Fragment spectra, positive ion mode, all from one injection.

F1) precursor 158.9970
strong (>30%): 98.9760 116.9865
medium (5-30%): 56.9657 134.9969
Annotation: Likely inorganic or metal-containing ion. (p = 0.80). Retention 421 s.

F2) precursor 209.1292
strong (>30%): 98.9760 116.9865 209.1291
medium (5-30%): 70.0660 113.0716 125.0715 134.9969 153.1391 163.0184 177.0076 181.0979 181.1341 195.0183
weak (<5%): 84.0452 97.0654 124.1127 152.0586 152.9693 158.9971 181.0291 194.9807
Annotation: Best ion formula, uncertain: C11H17N2O2+. The call may need more than this one scan. Some main peaks are unassigned, so the spectrum may be mixed. Retention 422 s.

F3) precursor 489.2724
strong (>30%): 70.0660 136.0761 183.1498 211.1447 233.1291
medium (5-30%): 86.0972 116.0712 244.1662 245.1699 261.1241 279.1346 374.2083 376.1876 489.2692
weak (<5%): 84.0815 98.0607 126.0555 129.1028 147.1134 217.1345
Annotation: Tentatively CC(C)CC(N)C(=O)N1CCCC1C(=O)NC(Cc1ccc(O)cc1)C(=O)N1CCCC1C(=O)O or a related isomer (C25H36N4O6, [M+H]+). Class: Polypeptides. (p = 0.67). Retention 422 s.
Candidates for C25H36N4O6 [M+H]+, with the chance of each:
CC(C)CC(N)C(=O)N1CCCC1C(=O)NC(Cc1ccc(O)cc1)C(=O)N1CCCC1C(=O)O, p=0.67
CCC(C)C(N)C(=O)N1CCCC1C(=O)NC(Cc1ccc(O)cc1)C(=O)N1CCCC1C(=O)O (in silico), p=0.04
something else, p=0.29
Assigned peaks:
m/z 70.0660 C4H8N+
m/z 84.0815 C5H10N+
m/z 86.0972 C5H12N+
m/z 98.0607 C5H8NO+
m/z 116.0712 C5H10NO2+
m/z 126.0555 C6H8NO2+
m/z 136.0761 C8H10NO+
m/z 183.1498 C10H19N2O+
m/z 211.1447 C11H19N2O2+
m/z 233.1291 C13H17N2O2+
m/z 244.1662 C11H22N3O3+
m/z 261.1241 C14H17N2O3+
m/z 279.1346 C14H19N2O4+
m/z 374.2083 C20H28N3O4+ loss of C5H9NO2
m/z 376.1876 C19H26N3O5+ loss of C6H11NO
m/z 489.2692 precursor

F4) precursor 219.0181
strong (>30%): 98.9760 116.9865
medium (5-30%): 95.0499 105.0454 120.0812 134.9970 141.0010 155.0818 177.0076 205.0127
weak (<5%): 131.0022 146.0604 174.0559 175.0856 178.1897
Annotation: Losses from the precursor: C2H2O to 177.0076. Low-mass fragments fit 105.0454 C6H5N2+. Retention 422 s.

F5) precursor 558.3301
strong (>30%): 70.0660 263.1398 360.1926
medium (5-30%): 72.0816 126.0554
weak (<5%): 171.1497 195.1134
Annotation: Tentatively CC(C)C(N)C(=O)NC(C(=O)N1CCCC1C(=O)N1CCCC1C(=O)NC(Cc1ccccc1)C(=O)O)C(C)C or a related isomer (C29H43N5O6, [M+H]+). Class: Polypeptides. (p = 0.66). Retention 423 s.
Candidates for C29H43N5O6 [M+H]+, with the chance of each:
CC(C)C(N)C(=O)NC(C(=O)N1CCCC1C(=O)N1CCCC1C(=O)NC(Cc1ccccc1)C(=O)O)C(C)C, p=0.66
something else, p=0.34
Assigned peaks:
m/z 70.0660 C4H8N+
m/z 72.0816 C4H10N+
m/z 126.0554 C6H8NO2+
m/z 171.1497 C9H19N2O+
m/z 195.1134 C10H15N2O2+
m/z 263.1398 C14H19N2O3+
m/z 360.1926 C19H26N3O4+ loss of C10H18N2O2

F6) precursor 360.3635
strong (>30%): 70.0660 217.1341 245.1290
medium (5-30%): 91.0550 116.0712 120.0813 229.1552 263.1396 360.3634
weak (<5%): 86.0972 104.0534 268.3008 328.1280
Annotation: Best ion formula, uncertain: C25H46N+. Some main peaks are unassigned, so the spectrum may be mixed. Retention 423 s.

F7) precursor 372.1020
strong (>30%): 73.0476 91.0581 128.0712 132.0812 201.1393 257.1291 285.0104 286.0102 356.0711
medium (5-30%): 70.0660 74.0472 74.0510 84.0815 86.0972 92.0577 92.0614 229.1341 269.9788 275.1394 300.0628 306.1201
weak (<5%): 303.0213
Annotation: Low-mass fragments fit 132.0812 C9H10N+, 128.0712 C6H10NO2+, 84.0815 C5H10N+. Retention 424 s.

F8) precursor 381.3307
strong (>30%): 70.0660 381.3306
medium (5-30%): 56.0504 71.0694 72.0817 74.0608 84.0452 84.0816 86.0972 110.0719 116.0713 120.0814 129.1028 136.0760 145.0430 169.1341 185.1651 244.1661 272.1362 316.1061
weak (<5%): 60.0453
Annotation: Low-mass fragments fit 169.1341 C9H17N2O+, 136.0760 C8H10NO+, 129.1028 C6H13N2O+, 120.0814 C8H10N+, 116.0713 C5H10NO2+, 110.0719 C5H8N3+, 86.0972 C5H12N+, 74.0608 C3H8NO+. Possible markers: 86.0972 (leucine or isoleucine immonium). Retention 424 s.

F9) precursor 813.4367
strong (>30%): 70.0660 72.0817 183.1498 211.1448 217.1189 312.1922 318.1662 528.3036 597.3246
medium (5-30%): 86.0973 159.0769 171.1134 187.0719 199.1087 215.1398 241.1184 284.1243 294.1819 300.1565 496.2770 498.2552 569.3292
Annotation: Ion C36H61N8O13+, likely [M+H]+ of C36H60N8O13; structure open. A better scan would help confirm this. (p = 0.84). Retention 425 s.
Assigned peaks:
m/z 70.0660 C4H8N+
m/z 72.0817 C4H10N+
m/z 86.0973 C5H12N+
m/z 159.0769 C6H11N2O3+
m/z 171.1134 C8H15N2O2+
m/z 183.1498 C10H19N2O+
m/z 187.0719 C7H11N2O4+
m/z 199.1087 C9H15N2O3+
m/z 211.1448 C11H19N2O2+
m/z 215.1398 C10H19N2O3+
m/z 217.1189 C9H17N2O4+
m/z 241.1184 C11H17N2O4+
m/z 284.1243 C12H18N3O5+
m/z 294.1819 C15H24N3O3+
m/z 300.1565 C13H22N3O5+
m/z 312.1922 C15H26N3O4+
m/z 318.1662 C13H24N3O6+
m/z 569.3292 C25H49N2O12+
m/z 597.3246 C26H49N2O13+

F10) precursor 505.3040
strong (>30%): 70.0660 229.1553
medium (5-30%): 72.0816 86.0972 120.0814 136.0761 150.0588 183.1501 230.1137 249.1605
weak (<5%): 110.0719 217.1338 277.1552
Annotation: Tentatively CCC(C)C(NC(=O)C1CCCN1C(=O)C(NC(=O)C(N)Cc1ccc(O)cc1)C(C)CC)C(=O)O or a related isomer (C26H40N4O6, [M+H]+). (p = 0.52). Retention 425 s.
Assigned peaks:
m/z 70.0660 C4H8N+
m/z 72.0816 C4H10N+
m/z 86.0972 C5H12N+
m/z 110.0719 C5H8N3+
m/z 120.0814 C8H10N+
m/z 136.0761 C8H10NO+
m/z 183.1501 C10H19N2O+
m/z 229.1553 C11H21N2O3+
m/z 230.1137 C9H16N3O4+
m/z 249.1605 C14H21N2O2+

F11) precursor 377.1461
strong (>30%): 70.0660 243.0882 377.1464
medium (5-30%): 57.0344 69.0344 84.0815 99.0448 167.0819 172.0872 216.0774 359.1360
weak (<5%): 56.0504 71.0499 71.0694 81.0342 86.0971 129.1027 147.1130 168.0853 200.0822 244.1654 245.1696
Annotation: [M+H]+ of C17H20N4O6; best candidate, uncertain: Riboflavin, Cc1cc2nc3c(=O)[nH]c(=O)nc-3n(CC(O)C(O)C(O)CO)c2cc1C. Class: Pteridines and derivatives. (p = 0.67). Retention 426 s.
Candidates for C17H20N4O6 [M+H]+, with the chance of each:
Riboflavin, Cc1cc2nc3c(=O)[nH]c(=O)nc-3n(CC(O)C(O)C(O)CO)c2cc1C, p=0.67
something else, p=0.33
Assigned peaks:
m/z 56.0504 C3H6N+
m/z 57.0344 C3H5O+
m/z 69.0344 C4H5O+
m/z 70.0660 C4H8N+
m/z 84.0815 C5H10N+
m/z 86.0971 C5H12N+
m/z 99.0448 C5H7O2+
m/z 129.1027 C6H13N2O+
m/z 167.0819 C8H11N2O2+
m/z 172.0872 C10H10N3+
m/z 200.0822 C11H10N3O+ loss of C6H11NO5
m/z 216.0774 C11H10N3O2+ loss of C6H11NO4
m/z 359.1360 C17H19N4O5+ loss of H2O
m/z 377.1464 precursor

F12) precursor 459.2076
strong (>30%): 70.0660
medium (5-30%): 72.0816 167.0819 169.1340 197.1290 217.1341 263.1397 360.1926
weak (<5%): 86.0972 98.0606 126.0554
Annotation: Best ion formula, uncertain: C23H31N4O4S+. (p = 0.51). Retention 427 s.
Assigned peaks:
m/z 70.0660 C4H8N+
m/z 72.0816 C4H10N+
m/z 126.0554 C6H8NO2+
m/z 167.0819 C8H11N2O2+
m/z 169.1340 C9H17N2O+
m/z 197.1290 C10H17N2O2+
m/z 217.1341 C13H17N2O+
m/z 263.1397 C14H19N2O3+ loss of C9H12N2OS
m/z 360.1926 C19H26N3O4+ loss of C4H5NS

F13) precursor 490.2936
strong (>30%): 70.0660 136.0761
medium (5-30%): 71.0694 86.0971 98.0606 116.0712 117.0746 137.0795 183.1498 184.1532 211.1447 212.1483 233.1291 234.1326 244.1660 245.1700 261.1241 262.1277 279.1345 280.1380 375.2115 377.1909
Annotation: Low-mass fragments fit 136.0761 C8H10NO+, 116.0712 C5H10NO2+, 98.0606 C5H8NO+, 86.0971 C5H12N+. Possible markers: 136.0761 (tyrosine immonium). Retention 428 s.

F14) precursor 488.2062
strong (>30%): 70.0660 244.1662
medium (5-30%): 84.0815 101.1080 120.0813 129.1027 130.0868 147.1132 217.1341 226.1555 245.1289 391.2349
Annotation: Low-mass fragments fit 147.1132 C6H15N2O2+, 130.0868 C6H12NO2+, 129.1027 C6H13N2O+, 120.0813 C8H10N+, 101.1080 C5H13N2+, 84.0815 C5H10N+. Retention 429 s.

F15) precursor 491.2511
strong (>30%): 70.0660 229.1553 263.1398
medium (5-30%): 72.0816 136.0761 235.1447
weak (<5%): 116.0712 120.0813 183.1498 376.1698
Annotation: Ion C24H35N4O7+, likely [M+H]+ of C24H34N4O7; structure open. (p = 0.76). Retention 429 s.
Assigned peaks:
m/z 70.0660 C4H8N+
m/z 72.0816 C4H10N+
m/z 120.0813 C8H10N+
m/z 136.0761 C8H10NO+
m/z 229.1553 C11H21N2O3+
m/z 235.1447 C13H19N2O2+
m/z 263.1398 C14H19N2O3+

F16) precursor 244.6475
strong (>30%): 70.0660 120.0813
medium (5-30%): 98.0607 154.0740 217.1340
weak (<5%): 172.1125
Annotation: No confident match or formula. Retention 429 s.

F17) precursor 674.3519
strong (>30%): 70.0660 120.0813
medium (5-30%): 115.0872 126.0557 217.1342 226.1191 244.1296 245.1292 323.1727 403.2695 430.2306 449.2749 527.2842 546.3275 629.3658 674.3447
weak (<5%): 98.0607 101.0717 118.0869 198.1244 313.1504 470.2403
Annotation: Tentatively CC(C)C(NC(=O)C(CO)NC(=O)C(CCC(N)=O)NC(=O)C1CCCN1C(=O)C1CCCN1C(=O)C(N)Cc1ccccc1)C(=O)O or a related isomer (C32H47N7O9, [M+H]+). Class: Polypeptides. (p = 0.67). Retention 430 s.
Candidates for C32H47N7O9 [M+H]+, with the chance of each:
CC(C)C(NC(=O)C(CO)NC(=O)C(CCC(N)=O)NC(=O)C1CCCN1C(=O)C1CCCN1C(=O)C(N)Cc1ccccc1)C(=O)O, p=0.67
something else, p=0.33
Assigned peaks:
m/z 70.0660 C4H8N+
m/z 98.0607 C5H8NO+
m/z 101.0717 C4H9N2O+
m/z 115.0872 C5H11N2O+
m/z 118.0869 C5H12NO2+
m/z 120.0813 C8H10N+
m/z 126.0557 C6H8NO2+
m/z 217.1342 C13H17N2O+
m/z 226.1191 C10H16N3O3+
m/z 244.1296 C10H18N3O4+
m/z 245.1292 C14H17N2O2+
m/z 323.1727 C15H23N4O4+
m/z 430.2306 C18H32N5O7+
m/z 527.2842 C23H39N6O8+ loss of C9H9NO

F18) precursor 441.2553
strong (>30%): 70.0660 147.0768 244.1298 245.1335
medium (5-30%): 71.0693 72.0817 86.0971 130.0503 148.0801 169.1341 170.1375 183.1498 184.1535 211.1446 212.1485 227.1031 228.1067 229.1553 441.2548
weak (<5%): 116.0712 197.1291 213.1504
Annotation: Ion C20H34N5O6+, likely [M+H]+ of C20H33N5O6; structure open. What was isolated is the M+1 isotope of that ion. (p = 0.81). Retention 431 s.

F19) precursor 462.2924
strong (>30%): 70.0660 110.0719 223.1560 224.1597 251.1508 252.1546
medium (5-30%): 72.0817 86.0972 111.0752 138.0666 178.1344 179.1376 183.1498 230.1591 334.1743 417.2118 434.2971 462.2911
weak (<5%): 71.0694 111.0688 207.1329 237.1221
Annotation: Low-mass fragments fit 138.0666 C6H8N3O+, 110.0719 C5H8N3+, 86.0972 C5H12N+. Possible markers: 110.0719 (histidine immonium). Retention 432 s.

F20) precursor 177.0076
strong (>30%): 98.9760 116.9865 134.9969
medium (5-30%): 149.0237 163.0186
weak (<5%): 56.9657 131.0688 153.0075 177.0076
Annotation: Reads as calcium adduct ion (CaC4H9O5+). (p = 0.91). Retention 435 s.

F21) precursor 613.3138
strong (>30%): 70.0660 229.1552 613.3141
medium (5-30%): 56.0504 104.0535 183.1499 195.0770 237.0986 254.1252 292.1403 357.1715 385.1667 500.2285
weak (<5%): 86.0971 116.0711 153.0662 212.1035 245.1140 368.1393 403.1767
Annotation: Best ion formula, uncertain: C26H45N8O7S+. (p = 0.51). Retention 437 s.
Assigned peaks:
m/z 56.0504 C3H6N+
m/z 70.0660 C4H8N+
m/z 104.0535 C4H10NS+
m/z 116.0711 C5H10NO2+
m/z 153.0662 C7H9N2O2+
m/z 183.1499 C10H19N2O+
m/z 212.1035 C9H14N3O3+
m/z 229.1552 C11H21N2O3+
m/z 292.1403 C12H22NO7+
m/z 368.1393 C15H22N5O4S+
m/z 613.3141 precursor

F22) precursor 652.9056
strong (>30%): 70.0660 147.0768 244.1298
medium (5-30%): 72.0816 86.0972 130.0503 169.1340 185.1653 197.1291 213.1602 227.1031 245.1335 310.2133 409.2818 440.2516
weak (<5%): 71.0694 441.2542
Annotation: Low-mass fragments fit 169.1340 C9H17N2O+, 147.0768 C5H11N2O3+, 130.0503 C5H8NO3+, 86.0972 C5H12N+. Retention 438 s.

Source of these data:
Species: Pseudomonas frederiksbergensis
MS platform: Q Exactive
Preparation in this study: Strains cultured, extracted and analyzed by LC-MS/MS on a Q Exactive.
Strain: OS210
Title: Tiny Earth JGI strains Batch 1
